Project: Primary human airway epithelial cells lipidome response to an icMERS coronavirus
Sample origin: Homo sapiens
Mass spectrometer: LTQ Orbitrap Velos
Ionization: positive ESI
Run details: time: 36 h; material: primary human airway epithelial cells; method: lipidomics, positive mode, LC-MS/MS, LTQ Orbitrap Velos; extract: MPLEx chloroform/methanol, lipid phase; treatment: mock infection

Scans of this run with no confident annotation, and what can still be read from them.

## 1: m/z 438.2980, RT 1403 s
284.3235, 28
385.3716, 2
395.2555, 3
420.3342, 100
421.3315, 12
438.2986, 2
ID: The ion is C21H45NO6P+. This scan alone may not settle the call. Some main peaks are unassigned, so the spectrum may be mixed.

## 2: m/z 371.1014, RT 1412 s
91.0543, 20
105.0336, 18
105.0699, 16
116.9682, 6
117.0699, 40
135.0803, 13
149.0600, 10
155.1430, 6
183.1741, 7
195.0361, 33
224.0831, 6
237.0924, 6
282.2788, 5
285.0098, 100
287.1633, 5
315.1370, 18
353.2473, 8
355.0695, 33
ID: Reads as siloxane background ion. This scan alone may not settle the call.

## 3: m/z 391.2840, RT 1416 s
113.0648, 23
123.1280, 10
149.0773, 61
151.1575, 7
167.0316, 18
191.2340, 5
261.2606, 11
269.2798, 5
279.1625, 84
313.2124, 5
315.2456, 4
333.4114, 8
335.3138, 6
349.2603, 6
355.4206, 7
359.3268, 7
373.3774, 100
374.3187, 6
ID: Best ion formula, uncertain: C24H39O4+. Some main peaks are unassigned, so the spectrum may be mixed.

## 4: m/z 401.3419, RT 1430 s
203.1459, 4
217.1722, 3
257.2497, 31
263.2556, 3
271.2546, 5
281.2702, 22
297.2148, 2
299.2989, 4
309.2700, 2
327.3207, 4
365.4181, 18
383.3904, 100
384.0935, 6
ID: The ion is C27H45O2+. This scan alone may not settle the call. Some main peaks are unassigned, so the spectrum may be mixed.

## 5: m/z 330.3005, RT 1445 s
95.0852, 6 (C7H11+)
97.1018, 6 (C7H13+)
106.0654, 11 (C7H8N+)
109.1012, 5 (C8H13+)
209.0960, 11
210.0999, 15
238.0500, 21
256.2642, 6 (C16H34NO+)
264.2676, 7 (C18H34N+)
265.2523, 8 (C18H33O+)
282.2795, 48 (C18H36NO+)
284.2954, 6 (C18H38NO+)
294.2798, 36 (C19H36NO+)
300.2902, 36 (C18H38NO2+)
312.1020, 66
312.2900, 56 (C19H38NO2+)
315.0895, 8
330.3035, 100 (C19H40NO3+ precursor)
ID: Ion C19H40NO3+, likely [M+H]+ of C19H39NO3; structure open.

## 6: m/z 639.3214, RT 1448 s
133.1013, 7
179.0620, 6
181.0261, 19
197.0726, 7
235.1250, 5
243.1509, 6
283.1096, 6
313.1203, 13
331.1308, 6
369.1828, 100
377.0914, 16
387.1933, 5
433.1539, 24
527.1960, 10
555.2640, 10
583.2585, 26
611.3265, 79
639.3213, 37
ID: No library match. Candidate ion formulas, none certain: C33H53O8P2+ 0.47. Losses from the precursor: CO to 611.3265, C4H8 to 583.2585. Low-mass fragments fit 133.1013 C10H13+.

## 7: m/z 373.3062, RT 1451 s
91.0546, 65 (C7H7+)
95.0851, 37 (C7H11+)
101.8803, 30
105.0337, 46 (C7H5O+)
109.1015, 41 (C8H13+)
109.9987, 30
117.0710, 35 (C9H9+)
123.1178, 44 (C9H15+)
131.0854, 42 (C10H11+)
146.1381, 26
149.0594, 100 (C9H9O2+)
161.8676, 25
207.1169, 26
289.1731, 38
317.1180, 33
325.2398, 27
332.0647, 26
355.2665, 62
ID: Best ion formula, uncertain: C20H41N2O4+. This scan alone may not settle the call.

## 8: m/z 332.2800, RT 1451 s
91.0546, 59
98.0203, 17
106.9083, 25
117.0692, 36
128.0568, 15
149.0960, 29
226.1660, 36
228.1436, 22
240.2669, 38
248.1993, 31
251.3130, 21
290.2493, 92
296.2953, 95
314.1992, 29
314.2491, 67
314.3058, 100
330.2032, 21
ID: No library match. Formula: undetermined. Low-mass fragments fit 117.0692 C9H9+, 91.0546 C7H7+.

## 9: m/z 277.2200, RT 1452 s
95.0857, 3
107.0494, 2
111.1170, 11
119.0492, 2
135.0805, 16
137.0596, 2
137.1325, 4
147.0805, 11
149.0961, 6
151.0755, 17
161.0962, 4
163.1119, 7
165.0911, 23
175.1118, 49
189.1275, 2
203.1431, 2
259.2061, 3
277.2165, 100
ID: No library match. Formula: undetermined.

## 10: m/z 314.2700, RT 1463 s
95.0857, 14 (C7H11+)
97.1013, 19 (C7H13+)
109.1009, 14 (C8H13+)
111.1167, 12 (C8H15+)
119.1554, 5
123.1171, 11 (C9H15+)
137.1313, 6
138.8491, 6
148.9930, 5
153.1465, 6
153.8209, 5
194.1043, 8
278.2488, 11 (C18H32NO+)
296.2606, 14
314.2695, 100 (C18H36NO3+ precursor)
ID: Ion C18H36NO3+, likely [M+H]+ of C18H35NO3; structure open.
Possible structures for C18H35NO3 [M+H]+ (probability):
N-palmitoylglycine, CCCCCCCCCCCCCCCC(=O)NCC(=O)O (14%)
other (86%)

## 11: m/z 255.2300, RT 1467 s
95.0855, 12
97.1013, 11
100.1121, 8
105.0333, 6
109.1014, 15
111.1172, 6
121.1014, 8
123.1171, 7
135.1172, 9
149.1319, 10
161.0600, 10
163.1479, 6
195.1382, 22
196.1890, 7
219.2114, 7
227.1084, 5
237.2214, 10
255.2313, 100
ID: Best ion formula, uncertain: C16H31O2+.

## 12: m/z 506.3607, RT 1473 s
104.1072, 38 (C5H14NO+)
125.0001, 3 (C2H6O4P+)
181.0261, 7 (C5H10O5P+)
184.0735, 14 (C5H15NO4P+)
240.0998, 11 (C8H19NO5P+)
365.3051, 3 (C23H41O3+)
506.3606, 100 (C26H53NO6P+ precursor)
ID: Ion C26H53NO6P+, likely [M+H]+ of C26H52NO6P; structure open. Likely class: Glycerophospholipids.

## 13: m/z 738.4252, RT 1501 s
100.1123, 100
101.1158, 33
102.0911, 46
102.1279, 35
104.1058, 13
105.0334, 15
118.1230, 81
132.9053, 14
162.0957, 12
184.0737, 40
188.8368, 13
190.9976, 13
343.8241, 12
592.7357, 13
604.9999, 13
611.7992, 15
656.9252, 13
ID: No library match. Candidate ion formulas, none certain: C35H64NO15+ 0.12. Low-mass fragments fit 118.1230 C6H16NO+, 102.1279 C6H16N+, 100.1123 C6H14N+.

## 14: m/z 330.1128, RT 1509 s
97.1013, 1
105.0337, 3 (C7H5O+)
106.0654, 12 (C7H8N+)
106.0862, 1
210.0997, 1
238.0502, 24 (C14H8NO3+)
239.0581, 2
252.0659, 6 (C15H10NO3+)
259.0756, 1
298.0876, 1
302.1185, 1
312.1024, 41 (C21H14NO2+)
312.3270, 2
313.1082, 1
315.0896, 10 (C20H13NO3+•)
330.1128, 100 (C21H16NO3+ precursor)
ID: [M+H]+ of C21H15NO3; best candidate, uncertain: Solvent Violet 13, Cc1ccc(Nc2ccc(O)c3c2C(=O)c2ccccc2C3=O)cc1. Likely class: Anthracenes.
Possible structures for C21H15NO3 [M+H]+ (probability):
Solvent Violet 13, Cc1ccc(Nc2ccc(O)c3c2C(=O)c2ccccc2C3=O)cc1 (69%)
1-hydroxy-2-(4-methylanilino)anthracene-9,10-dione, Cc1ccc(Nc2ccc3c(c2O)C(=O)c2ccccc2C3=O)cc1 (4%)
1-hydroxy-4-(2-methylanilino)anthracene-9,10-dione, Cc1ccccc1Nc1ccc(O)c2c1C(=O)c1ccccc1C2=O (4%)
other (23%)

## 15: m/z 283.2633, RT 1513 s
91.0547, 37 (C7H7+)
93.0698, 16 (C7H9+)
95.0857, 66 (C7H11+)
97.0653, 15 (C6H9O+)
97.1013, 37 (C7H13+)
107.0858, 15 (C8H11+)
109.1014, 47 (C8H13+)
111.0810, 14 (C7H11O+)
111.1173, 19 (C8H15+)
121.1012, 32 (C9H13+)
123.1171, 14 (C9H15+)
129.0700, 75
135.1173, 22 (C10H15+)
147.0804, 27
227.0468, 100
253.2728, 15
264.2700, 20
265.2712, 52
ID: Best ion formula, uncertain: C18H35O2+.

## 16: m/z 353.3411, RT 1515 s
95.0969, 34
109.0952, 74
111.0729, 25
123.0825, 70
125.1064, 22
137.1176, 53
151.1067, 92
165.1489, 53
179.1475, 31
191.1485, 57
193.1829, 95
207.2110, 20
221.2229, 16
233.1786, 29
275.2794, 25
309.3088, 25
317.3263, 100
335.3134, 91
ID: The ion is C23H45O2+. This scan alone may not settle the call. Some main peaks are unassigned, so the spectrum may be mixed.

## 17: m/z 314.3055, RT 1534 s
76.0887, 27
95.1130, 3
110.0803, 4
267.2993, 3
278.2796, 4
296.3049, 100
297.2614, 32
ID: The ion is C19H40NO2+. Some main peaks are unassigned, so the spectrum may be mixed.

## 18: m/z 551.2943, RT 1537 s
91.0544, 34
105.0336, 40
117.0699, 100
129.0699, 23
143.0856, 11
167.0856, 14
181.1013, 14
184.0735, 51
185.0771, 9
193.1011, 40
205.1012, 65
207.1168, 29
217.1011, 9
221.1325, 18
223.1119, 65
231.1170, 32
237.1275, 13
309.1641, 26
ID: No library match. Formula: undetermined. Low-mass fragments fit 143.0856 C11H11+, 129.0699 C10H9+, 117.0699 C9H9+, 91.0544 C7H7+.

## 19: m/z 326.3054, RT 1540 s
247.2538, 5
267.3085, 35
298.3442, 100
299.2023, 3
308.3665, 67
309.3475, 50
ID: The ion is C20H40NO2+. Some main peaks are unassigned, so the spectrum may be mixed.

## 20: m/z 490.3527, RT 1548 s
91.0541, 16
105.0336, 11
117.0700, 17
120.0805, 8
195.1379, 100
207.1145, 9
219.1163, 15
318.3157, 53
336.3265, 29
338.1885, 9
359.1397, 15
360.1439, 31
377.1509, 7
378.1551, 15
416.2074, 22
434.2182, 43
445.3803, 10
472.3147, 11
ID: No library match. Formula: undetermined. Low-mass fragments fit 120.0805 C8H10N+, 117.0700 C9H9+, 91.0541 C7H7+.

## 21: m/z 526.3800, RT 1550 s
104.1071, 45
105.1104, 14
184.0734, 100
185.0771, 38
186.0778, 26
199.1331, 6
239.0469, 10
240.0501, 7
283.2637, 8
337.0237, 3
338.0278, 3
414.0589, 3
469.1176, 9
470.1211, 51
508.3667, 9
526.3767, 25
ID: Best ion formula, uncertain: C26H55NO7P+. The selected precursor is its M+2 isotope peak.

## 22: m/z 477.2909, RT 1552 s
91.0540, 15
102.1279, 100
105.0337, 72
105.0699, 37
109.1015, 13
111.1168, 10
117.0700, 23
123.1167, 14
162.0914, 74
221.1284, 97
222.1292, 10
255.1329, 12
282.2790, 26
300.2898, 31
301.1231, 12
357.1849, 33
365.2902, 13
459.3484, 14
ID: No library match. Formula: undetermined. Low-mass fragments fit 123.1167 C9H15+, 117.0700 C9H9+, 111.1168 C8H15+, 109.1015 C8H13+, 105.0699 C8H9+, 102.1279 C6H16N+, 91.0540 C7H7+.

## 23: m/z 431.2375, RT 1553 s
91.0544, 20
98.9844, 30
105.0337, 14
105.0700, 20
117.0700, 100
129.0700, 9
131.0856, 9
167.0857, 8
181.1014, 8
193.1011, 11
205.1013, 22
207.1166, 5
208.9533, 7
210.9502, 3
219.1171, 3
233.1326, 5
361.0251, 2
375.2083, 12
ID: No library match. Formula: undetermined. Low-mass fragments fit 131.0856 C10H11+, 129.0700 C10H9+, 117.0700 C9H9+, 105.0700 C8H9+, 91.0544 C7H7+.

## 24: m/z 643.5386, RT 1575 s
133.0861, 1
138.1278, 33 (C9H16N+)
140.1434, 49 (C9H18N+)
321.2761, 1
348.2874, 5 (C20H39NNaO2+)
392.2770, 2 (C21H39NNaO4+)
418.2946, 1
460.4123, 22 (C28H55NNaO2+)
476.4091, 2
486.4307, 2
502.4212, 1
503.4189, 4
504.4018, 16 (C29H55NNaO4+)
530.4179, 10 (C31H57NNaO4+)
531.4129, 10 (C30H56N2NaO4+)
583.5170, 7 (C36H68N2NaO2+)
615.5438, 19 (C37H72N2NaO3+)
643.5389, 100 (C38H72N2NaO4+ precursor)
ID: Best ion formula, uncertain: C38H72N2NaO4+.

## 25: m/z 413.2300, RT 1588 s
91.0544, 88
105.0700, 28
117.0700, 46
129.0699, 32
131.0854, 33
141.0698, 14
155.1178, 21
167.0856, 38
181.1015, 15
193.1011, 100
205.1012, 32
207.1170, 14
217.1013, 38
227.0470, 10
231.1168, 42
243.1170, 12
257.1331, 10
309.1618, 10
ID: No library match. Formula: undetermined. Low-mass fragments fit 141.0698 C11H9+, 131.0854 C10H11+, 129.0699 C10H9+, 117.0700 C9H9+, 105.0700 C8H9+, 91.0544 C7H7+.
